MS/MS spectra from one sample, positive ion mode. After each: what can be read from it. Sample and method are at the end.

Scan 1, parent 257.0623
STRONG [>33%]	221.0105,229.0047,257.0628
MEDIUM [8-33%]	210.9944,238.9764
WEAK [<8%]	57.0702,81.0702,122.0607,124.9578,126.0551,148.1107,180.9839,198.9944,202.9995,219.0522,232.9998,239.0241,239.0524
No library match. No formula scored well. Low-mass fragments fit 57.0702 C4H9+. Retention time: 99 s.

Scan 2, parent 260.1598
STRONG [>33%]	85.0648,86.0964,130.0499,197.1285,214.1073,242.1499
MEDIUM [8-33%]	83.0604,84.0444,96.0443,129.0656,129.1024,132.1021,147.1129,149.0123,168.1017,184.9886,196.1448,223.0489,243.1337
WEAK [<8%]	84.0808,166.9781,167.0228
Likely formula C11H21N3O4 ([M+H]+, ion C11H22N3O4+). A better scan would help confirm this. Estimated probability 0.91. Retention time: 138 s.
Annotated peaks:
- 83.0604 C4H7N2+ (C7H15NO4 lost)
- 84.0444 C4H6NO+ (C7H16N2O3 lost)
- 84.0808 C5H10N+ (C6H12N2O4 lost)
- 85.0648 C5H9O+ (C6H13N3O3 lost)
- 86.0964 C5H12N+ (C6H10N2O4 lost)
- 96.0443 C5H6NO+ (C6H16N2O3 lost)
- 129.0656 C5H9N2O2+ (C6H13NO2 lost)
- 129.1024 C6H13N2O+ (C5H9NO3 lost)
- 130.0499 C5H8NO3+ (C6H14N2O lost)
- 132.1021 C6H14NO2+ (C5H8N2O2 lost)
- 147.1129 C6H15N2O2+ (C5H7NO2 lost)
- 168.1017 C9H14NO2+ (C2H8N2O2 lost)
- 196.1448 C10H18N3O+ (CH2O2 + H2O lost)
- 197.1285 C10H17N2O2+ (CH5NO2 lost)
- 214.1073 C10H16NO4+ (CH6N2 lost)
- 242.1499 C11H20N3O3+ (H2O lost)
- 243.1337 C11H19N2O4+ (NH3 lost)

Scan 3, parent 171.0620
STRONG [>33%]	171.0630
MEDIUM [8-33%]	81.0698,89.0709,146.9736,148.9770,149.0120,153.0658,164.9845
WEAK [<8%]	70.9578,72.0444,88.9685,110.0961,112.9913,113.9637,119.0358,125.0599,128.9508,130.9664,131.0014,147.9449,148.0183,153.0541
Ion formula probably C6H12NaO4+. Another ion of the same compound would help confirm this. Retention time: 110 s.

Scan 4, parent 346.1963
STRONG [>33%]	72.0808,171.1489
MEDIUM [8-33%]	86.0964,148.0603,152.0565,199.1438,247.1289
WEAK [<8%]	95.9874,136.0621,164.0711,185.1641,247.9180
[M+H]+ of C15H27N3O6; a weak lead is Val-Val-Glu, CC(C)C(N)C(=O)NC(C(=O)NC(CCC(=O)O)C(=O)O)C(C)C or something close to it. Likely class: Polypeptides. Estimated probability 0.63. Retention time: 123 s.
Candidates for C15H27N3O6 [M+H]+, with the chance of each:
- Val-Val-Glu, CC(C)C(N)C(=O)NC(C(=O)NC(CCC(=O)O)C(=O)O)C(C)C, p=0.63
- other, p=0.37
Annotated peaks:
- 72.0808 C4H10N+
- 86.0964 C5H12N+
- 148.0603 C5H10NO4+ (C10H18N2O2 lost)
- 171.1489 C9H19N2O+ (C6H9NO5 lost)
- 185.1641 C10H21N2O+ (C5H7NO5 lost)
- 199.1438 C10H19N2O2+ (C5H9NO4 lost)
- 247.1289 C10H19N2O5+ (C5H9NO lost)

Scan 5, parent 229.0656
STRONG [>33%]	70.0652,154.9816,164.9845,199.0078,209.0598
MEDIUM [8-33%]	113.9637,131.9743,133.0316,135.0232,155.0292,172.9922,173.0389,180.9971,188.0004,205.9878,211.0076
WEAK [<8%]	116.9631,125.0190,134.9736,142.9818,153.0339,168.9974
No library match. No formula scored well. Losses from the precursor: HF to 209.0598. Low-mass fragments fit 70.0652 C4H8N+. Commonly read as 70.0652 (proline immonium), though other structures fit. Retention time: 147 s.

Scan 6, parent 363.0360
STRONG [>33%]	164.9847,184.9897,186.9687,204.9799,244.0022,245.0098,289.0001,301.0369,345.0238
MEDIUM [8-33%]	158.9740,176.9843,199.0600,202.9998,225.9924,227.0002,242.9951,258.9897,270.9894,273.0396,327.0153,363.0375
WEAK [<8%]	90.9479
Probably not a sample metabolite as such: iron adduct ion, FeC12H19O9+. Estimated probability 0.67. Retention time: 95 s.

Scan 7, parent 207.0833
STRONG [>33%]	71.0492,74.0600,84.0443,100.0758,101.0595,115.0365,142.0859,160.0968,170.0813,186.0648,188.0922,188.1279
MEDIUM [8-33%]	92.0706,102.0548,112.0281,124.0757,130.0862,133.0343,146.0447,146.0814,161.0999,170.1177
Ion formula probably C6H16NaO6+. The call may need more than this one scan. Retention time: 42 s.

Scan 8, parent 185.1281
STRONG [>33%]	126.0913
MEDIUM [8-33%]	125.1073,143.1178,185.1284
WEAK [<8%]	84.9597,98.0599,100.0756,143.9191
[M+H]+ of C9H16N2O2, probably N-[3-(2-oxopyrrolidin-1-yl)propyl]acetamide, CC(=O)NCCCN1CCCC1=O. Likely class: Pyrrolidines. Estimated probability 0.75. Retention time: 150 s.
Candidates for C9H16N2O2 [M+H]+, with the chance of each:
- N-[3-(2-oxopyrrolidin-1-yl)propyl]acetamide, CC(=O)NCCCN1CCCC1=O, p=0.75
- other, p=0.25
Annotated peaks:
- 100.0756 C5H10NO+ (C4H7NO lost)
- 125.1073 C7H13N2+ (C2H4O2 lost)
- 126.0913 C7H12NO+ from *CCCN1CCCC1=O
- 143.1178 C7H15N2O+ (C2H2O lost)
- 185.1284 precursor

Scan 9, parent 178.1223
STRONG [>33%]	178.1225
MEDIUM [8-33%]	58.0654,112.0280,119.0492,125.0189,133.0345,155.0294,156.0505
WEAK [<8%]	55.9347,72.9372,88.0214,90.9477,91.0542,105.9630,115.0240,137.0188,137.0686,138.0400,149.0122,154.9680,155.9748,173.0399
Ion formula probably C11H16NO+. Retention time: 139 s.

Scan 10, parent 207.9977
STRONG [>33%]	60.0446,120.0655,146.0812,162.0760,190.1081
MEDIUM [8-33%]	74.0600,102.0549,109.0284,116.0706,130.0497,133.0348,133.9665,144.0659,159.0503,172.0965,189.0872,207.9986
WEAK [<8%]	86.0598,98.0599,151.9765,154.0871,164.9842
Ion formula C5H8KNNaO4+; adduct and structure open. Another ion of the same compound would help confirm this. Some main peaks are unassigned, so the spectrum may be mixed. Retention time: 40 s.

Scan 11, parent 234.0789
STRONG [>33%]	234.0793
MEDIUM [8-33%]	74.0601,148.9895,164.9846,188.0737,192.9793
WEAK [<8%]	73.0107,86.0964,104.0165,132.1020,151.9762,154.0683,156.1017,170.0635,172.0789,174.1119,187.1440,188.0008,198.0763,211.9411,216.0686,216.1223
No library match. No formula scored well. Losses from the precursor: H2O to 216.0686, CH2O2 to 188.0737, CH2O2 + H2O to 170.0635. Low-mass fragments fit 156.1017 C8H14NO2+, 132.1020 C6H14NO2+, 86.0964 C5H12N+, 74.0601 C3H8NO+. Commonly read as 86.0964 (leucine or isoleucine immonium), though other structures fit. Retention time: 143 s.

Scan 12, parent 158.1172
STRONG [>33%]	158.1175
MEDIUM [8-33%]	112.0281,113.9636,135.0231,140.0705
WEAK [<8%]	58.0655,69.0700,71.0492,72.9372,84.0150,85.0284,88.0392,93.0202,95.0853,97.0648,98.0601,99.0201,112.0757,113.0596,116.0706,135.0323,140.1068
Ion formula probably C8H16NO2+. Retention time: 57 s.

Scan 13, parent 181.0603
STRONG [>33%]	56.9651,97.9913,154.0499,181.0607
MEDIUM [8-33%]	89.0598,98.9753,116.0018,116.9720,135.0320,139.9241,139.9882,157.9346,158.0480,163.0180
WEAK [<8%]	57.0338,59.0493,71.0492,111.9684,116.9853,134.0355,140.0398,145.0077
Ion formula probably C8H9N2O3+. The call may need more than this one scan. Some main peaks are unassigned, so the spectrum may be mixed. Retention time: 179 s.

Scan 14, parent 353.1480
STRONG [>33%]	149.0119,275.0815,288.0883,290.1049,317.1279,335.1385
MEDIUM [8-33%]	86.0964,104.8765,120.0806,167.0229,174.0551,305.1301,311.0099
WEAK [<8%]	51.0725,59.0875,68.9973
Ion formula probably C20H21N2O4+. Estimated probability 0.75. Retention time: 192 s.
Annotated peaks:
- 68.9973 C3HO2+
- 86.0964 C5H12N+
- 120.0806 C8H10N+
- 174.0551 C10H8NO2+ (C10H13NO2 lost)
- 275.0815 C17H11N2O2+ (C3H10O2 lost)
- 288.0883 C18H12N2O2+•
- 290.1049 C18H14N2O2+•
- 317.1279 C20H17N2O2+ (2 H2O lost)
- 335.1385 C20H19N2O3+ (H2O lost)

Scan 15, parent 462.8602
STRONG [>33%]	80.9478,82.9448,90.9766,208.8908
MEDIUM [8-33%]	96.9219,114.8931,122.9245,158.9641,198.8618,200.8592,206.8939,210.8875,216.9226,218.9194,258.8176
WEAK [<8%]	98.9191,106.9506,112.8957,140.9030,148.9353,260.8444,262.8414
Reads as inorganic or metal-containing ion. Estimated probability 0.80. Retention time: 35 s.

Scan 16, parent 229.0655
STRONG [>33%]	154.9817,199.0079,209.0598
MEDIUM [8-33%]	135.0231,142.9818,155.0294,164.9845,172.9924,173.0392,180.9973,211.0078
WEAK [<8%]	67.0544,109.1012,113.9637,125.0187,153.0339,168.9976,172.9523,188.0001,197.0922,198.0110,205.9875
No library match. No formula scored well. Losses from the precursor: HF to 209.0598. Low-mass fragments fit 109.1012 C8H13+. Retention time: 46 s.

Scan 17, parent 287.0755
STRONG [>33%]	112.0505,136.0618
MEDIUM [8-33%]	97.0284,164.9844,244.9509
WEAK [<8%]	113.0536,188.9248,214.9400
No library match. No formula scored well. Low-mass fragments fit 136.0618 C5H6N5+, 112.0505 C4H6N3O+, 97.0284 C5H5O2+. Commonly read as 136.0618 (protonated adenine), though other structures fit. Retention time: 122 s.

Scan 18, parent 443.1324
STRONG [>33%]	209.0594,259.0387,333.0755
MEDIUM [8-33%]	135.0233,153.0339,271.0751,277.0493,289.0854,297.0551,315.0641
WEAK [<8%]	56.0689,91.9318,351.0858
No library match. No formula scored well. Retention time: 96 s.

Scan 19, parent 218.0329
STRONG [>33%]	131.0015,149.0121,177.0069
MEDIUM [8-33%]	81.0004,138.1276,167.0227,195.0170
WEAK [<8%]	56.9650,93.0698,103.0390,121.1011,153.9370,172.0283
Reads as metal adduct ion. Estimated probability 0.84. Retention time: 160 s.

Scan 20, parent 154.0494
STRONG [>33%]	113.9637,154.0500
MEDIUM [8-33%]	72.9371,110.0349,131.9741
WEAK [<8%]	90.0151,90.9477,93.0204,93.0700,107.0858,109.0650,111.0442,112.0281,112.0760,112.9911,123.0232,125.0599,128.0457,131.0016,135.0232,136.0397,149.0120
Ion formula probably C7H8NO3+. The call may need more than this one scan. Retention time: 64 s.

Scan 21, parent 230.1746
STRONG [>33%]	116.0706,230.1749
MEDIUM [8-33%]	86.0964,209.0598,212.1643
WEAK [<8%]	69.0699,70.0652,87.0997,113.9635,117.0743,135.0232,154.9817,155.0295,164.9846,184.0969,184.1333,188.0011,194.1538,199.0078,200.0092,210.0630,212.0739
Ion formula probably C12H24NO3+. Estimated probability 0.69. Retention time: 153 s.
Candidates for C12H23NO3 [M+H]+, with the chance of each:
- CC1NC(CCCCCC(=O)O)CCC1O, p=0.11
- other, p=0.89
Annotated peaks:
- 70.0652 C4H8N+ (C8H16O3 lost)
- 86.0964 C5H12N+ (C7H12O3 lost)
- 116.0706 C5H10NO2+ (C7H14O lost)
- 194.1538 C12H20NO+ (2 H2O lost)
- 212.1643 C12H22NO2+ (H2O lost)
- 230.1749 precursor

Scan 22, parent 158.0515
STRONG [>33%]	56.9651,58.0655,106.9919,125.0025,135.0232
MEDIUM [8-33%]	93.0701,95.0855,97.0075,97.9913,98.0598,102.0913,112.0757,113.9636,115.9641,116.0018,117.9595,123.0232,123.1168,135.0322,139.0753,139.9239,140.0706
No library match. No formula scored well. Low-mass fragments fit 112.0757 C6H10NO+, 98.0598 C5H8NO+, 93.0701 C7H9+. Retention time: 135 s.

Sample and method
Source: Pan troglodytes
Acquired on: Q Exactive
Method: LC-MS/MS, Q Exactive, DDA
Extract: 50% methanol
Material: feces
Project: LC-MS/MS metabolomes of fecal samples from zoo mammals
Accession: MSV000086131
